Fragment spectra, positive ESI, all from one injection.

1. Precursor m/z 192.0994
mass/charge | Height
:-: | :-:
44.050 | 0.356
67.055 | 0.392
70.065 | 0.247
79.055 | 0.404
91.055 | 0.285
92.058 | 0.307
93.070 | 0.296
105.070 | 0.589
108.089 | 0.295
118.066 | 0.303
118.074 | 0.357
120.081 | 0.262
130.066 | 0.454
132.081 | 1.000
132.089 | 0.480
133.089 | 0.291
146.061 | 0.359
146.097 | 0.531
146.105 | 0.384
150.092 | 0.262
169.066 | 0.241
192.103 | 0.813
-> Low-mass fragments fit 150.092 C9H12NO+, 120.081 C8H10N+, 118.066 C8H8N+, 93.070 C7H9+, 79.055 C6H7+, 70.065 C4H8N+, 67.055 C5H7+, 44.050 C2H6N+. Commonly read as 120.081 (phenylalanine immonium), 70.065 (proline immonium), though other structures fit. Formula: undetermined. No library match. Energy setting: 60.

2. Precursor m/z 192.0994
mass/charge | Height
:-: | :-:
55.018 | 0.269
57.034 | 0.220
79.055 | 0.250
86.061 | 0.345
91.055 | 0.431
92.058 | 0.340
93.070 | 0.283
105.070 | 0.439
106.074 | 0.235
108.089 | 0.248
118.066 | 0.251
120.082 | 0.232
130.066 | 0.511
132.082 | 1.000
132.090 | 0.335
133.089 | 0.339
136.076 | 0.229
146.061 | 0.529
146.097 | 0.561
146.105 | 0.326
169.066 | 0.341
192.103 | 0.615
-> Low-mass fragments fit 136.076 C8H10NO+, 120.082 C8H10N+, 118.066 C8H8N+, 93.070 C7H9+, 86.061 C4H8NO+, 79.055 C6H7+, 57.034 C3H5O+, 55.018 C3H3O+. Commonly read as 136.076 (tyrosine immonium), 120.082 (phenylalanine immonium), though other structures fit. Formula: undetermined. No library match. Energy setting: 60.

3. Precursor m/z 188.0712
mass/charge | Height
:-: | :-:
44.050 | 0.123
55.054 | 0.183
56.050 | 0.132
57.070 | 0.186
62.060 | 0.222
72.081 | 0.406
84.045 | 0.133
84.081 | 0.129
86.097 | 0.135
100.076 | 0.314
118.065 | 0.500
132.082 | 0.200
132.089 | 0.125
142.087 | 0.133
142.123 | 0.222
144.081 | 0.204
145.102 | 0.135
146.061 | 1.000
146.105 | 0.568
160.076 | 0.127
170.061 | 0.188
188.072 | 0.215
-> Ion formula C11H10NO2+; adduct and structure open. Energy setting: 50.

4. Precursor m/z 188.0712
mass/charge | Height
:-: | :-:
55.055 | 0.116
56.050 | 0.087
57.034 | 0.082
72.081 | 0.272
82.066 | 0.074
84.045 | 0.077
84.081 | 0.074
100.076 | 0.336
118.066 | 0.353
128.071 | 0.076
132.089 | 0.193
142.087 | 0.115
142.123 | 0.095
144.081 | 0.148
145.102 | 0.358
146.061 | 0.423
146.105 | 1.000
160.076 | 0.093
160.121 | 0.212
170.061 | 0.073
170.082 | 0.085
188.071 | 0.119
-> Tentative composition C11H10NO2+. Energy setting: 50.

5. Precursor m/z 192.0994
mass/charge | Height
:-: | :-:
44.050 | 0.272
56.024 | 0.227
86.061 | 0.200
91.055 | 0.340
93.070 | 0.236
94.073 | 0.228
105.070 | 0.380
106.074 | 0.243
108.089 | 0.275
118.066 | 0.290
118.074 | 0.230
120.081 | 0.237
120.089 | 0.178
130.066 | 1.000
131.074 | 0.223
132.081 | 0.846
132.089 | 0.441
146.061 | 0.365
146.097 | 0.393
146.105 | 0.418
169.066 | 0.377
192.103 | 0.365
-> Low-mass fragments fit 120.081 C8H10N+, 118.066 C8H8N+, 93.070 C7H9+, 86.061 C4H8NO+, 44.050 C2H6N+. Commonly read as 120.081 (phenylalanine immonium), though other structures fit. Formula: undetermined. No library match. Energy setting: 60.

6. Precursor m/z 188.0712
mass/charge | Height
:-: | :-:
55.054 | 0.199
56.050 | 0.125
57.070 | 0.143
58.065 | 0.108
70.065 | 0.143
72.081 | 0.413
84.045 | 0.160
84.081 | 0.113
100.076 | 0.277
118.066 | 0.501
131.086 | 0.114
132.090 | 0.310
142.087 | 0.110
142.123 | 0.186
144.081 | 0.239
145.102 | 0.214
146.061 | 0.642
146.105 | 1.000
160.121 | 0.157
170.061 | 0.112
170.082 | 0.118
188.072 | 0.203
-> Tentative composition C11H10NO2+. Energy setting: 50.

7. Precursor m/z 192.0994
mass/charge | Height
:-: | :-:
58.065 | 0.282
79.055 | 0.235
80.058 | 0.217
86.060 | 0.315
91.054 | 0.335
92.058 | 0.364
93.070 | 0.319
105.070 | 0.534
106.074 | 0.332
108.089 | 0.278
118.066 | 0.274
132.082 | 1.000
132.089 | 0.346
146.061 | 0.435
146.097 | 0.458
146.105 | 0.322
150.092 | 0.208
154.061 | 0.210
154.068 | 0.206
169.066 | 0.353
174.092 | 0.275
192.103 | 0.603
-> Low-mass fragments fit 150.092 C9H12NO+, 118.066 C8H8N+, 93.070 C7H9+, 86.060 C4H8NO+, 79.055 C6H7+, 58.065 C3H8N+. Formula: undetermined. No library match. Energy setting: 60.

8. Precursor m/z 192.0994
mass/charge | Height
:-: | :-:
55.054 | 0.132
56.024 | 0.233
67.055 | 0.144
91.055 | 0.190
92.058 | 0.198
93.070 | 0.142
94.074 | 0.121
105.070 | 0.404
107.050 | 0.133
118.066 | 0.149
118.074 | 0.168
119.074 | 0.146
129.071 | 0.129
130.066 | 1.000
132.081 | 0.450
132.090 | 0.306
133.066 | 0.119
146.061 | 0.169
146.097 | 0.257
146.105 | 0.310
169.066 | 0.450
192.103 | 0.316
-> Low-mass fragments fit 118.066 C8H8N+, 93.070 C7H9+, 67.055 C5H7+, 55.054 C4H7+. Formula: undetermined. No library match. Energy setting: 60.

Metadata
Acquired on: Thermo Orbitrap Exploris 480
Study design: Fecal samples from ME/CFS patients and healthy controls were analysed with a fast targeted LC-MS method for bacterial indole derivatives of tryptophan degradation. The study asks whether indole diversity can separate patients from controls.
Sample: clinical group: healthy control; extract: 50% methanol, C18 solid phase extraction; material: feces; condition: Control; sample source: Fecal sample
Study: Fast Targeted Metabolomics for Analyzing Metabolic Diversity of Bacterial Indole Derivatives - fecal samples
